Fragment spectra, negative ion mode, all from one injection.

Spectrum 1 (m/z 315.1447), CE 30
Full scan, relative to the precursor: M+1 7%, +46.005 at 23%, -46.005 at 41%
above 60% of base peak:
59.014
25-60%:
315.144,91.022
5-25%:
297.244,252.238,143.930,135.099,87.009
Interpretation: Best ion formula, uncertain: C15H23O7-. A better scan would help confirm this. Retention 10.4 min.

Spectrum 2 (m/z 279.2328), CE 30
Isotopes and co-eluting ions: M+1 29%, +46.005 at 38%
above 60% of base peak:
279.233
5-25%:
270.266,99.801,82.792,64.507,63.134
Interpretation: The ion is C18H31O2-. May be an in-source fragment. Retention 10.4 min.

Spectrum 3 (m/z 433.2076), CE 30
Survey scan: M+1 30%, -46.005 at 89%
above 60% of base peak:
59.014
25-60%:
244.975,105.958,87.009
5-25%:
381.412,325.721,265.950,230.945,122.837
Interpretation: The ion is C20H33O10-. A better scan would help confirm this. Much of the strong signal is not assigned to this ion. Retention 10.4 min.

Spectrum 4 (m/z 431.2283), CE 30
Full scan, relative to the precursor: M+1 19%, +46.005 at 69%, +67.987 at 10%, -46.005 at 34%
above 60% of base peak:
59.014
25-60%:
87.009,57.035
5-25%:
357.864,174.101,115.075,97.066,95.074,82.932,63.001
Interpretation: The ion is C21H35O9-. A better scan would help confirm this. Retention 10.4 min.
Peaks:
- m/z 57.035 C3H5O-
- m/z 59.014 C2H3O2-
- m/z 87.009 C3H3O3-
- m/z 97.066 C6H9O-

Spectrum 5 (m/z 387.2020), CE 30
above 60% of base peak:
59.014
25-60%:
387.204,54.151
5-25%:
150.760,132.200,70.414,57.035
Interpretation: The ion is C19H31O8-. The spectrum may be mixed. Retention 10.4 min.
Peaks:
- m/z 57.035 C3H5O-
- m/z 59.014 C2H3O2-
- m/z 387.204 precursor

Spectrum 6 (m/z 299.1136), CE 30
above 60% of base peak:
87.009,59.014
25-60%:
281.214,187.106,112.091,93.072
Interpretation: Best ion formula, uncertain: C14H19O7-. A better scan would help confirm this. The spectrum may be mixed. Retention 10.4 min.
Peaks:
- m/z 59.014 C2H3O2-
- m/z 87.009 C3H3O3-

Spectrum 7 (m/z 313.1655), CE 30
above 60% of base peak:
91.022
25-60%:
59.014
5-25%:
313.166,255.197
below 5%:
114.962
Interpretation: Best ion formula, uncertain: C16H25O6-. A better scan would help confirm this. Much of the strong signal is not assigned to this ion. The spectrum may be mixed. Retention 10.4 min.

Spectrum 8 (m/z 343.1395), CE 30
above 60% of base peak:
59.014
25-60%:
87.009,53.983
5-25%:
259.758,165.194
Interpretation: Best ion formula, uncertain: C16H23O8-. The spectrum may be mixed. Retention 10.4 min.
Peaks:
- m/z 59.014 C2H3O2-
- m/z 87.009 C3H3O3-

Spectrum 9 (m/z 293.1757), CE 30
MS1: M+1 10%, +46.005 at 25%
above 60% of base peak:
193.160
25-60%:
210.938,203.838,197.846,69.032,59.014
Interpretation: Best ion formula, uncertain: C17H25O4-. Retention 10.4 min.
Peaks:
- m/z 59.014 C2H3O2-
- m/z 193.160 C13H21O- loss of C4H4O3

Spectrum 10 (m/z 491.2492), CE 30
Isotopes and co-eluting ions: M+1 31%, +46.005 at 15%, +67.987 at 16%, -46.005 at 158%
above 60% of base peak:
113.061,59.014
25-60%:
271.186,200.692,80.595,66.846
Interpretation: Best ion formula, uncertain: C23H39O11-. This ion alone may not settle the call. Much of the strong signal is not assigned to this ion. Retention 10.4 min.

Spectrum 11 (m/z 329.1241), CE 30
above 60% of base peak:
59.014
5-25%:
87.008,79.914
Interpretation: Best ion formula, uncertain: C15H21O8-. A better scan would help confirm this. The spectrum may be mixed. Retention 10.4 min.
Peaks:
- m/z 59.014 C2H3O2-
- m/z 87.008 C3H3O3-

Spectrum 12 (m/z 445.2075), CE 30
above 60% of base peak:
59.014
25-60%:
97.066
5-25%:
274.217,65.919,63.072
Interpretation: Best ion formula, uncertain: C21H33O10-. The spectrum may be mixed. Retention 10.4 min.
Peaks:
- m/z 59.014 C2H3O2-
- m/z 97.066 C6H9O-

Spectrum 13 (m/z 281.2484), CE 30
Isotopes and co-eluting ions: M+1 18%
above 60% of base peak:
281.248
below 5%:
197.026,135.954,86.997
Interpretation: Best ion formula, uncertain: C18H33O2-. May be an in-source fragment. Retention 10.4 min.

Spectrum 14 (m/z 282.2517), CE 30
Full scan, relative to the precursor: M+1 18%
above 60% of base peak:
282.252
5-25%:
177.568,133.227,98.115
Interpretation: The ion is C18H33O2-. The selected precursor is its M+1 isotope peak. Retention 10.4 min.

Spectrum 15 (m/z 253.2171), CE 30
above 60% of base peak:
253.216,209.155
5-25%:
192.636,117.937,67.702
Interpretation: The ion is C16H29O2-. A better scan would help confirm this. The spectrum may be mixed. Retention 10.4 min.
Peaks:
- m/z 209.155 C13H21O2- loss of C3H8
- m/z 253.216 precursor

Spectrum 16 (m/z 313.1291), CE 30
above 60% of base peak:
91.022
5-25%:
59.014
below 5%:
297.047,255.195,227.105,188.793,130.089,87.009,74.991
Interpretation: Best ion formula, uncertain: C15H21O7-. This ion alone may not settle the call. Much of the strong signal is not assigned to this ion. The spectrum may be mixed. Retention 10.4 min.

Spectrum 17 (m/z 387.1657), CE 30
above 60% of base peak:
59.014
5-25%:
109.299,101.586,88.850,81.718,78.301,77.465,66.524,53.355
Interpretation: The ion is C18H27O9-. A better scan would help confirm this. Much of the strong signal is not assigned to this ion. The spectrum may be mixed. Retention 10.4 min.

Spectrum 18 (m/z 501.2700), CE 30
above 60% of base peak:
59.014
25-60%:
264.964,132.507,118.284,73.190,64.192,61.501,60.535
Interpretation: Best ion formula, uncertain: C25H41O10-. This ion alone may not settle the call. Much of the strong signal is not assigned to this ion. The spectrum may be mixed. Retention 10.4 min.

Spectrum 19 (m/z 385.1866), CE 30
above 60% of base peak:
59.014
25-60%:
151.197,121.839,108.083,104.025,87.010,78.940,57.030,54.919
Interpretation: The ion is C19H29O8-. A better scan would help confirm this. Much of the strong signal is not assigned to this ion. The spectrum may be mixed. Retention 10.4 min.

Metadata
Organism or sample type: Caenorhabditis elegans
Instrument: Thermo Orbitrap ID-X Tribrid
Study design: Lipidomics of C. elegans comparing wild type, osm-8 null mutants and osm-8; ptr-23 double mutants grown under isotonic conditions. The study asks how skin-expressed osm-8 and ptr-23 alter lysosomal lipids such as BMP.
Medium: NGM plates with OP50, 51 mM NaCl
Genotype: wild type
Material: whole worms (day 1 adults)
Method: negative mode lipidomics, C18
Time: day 1 adult
Data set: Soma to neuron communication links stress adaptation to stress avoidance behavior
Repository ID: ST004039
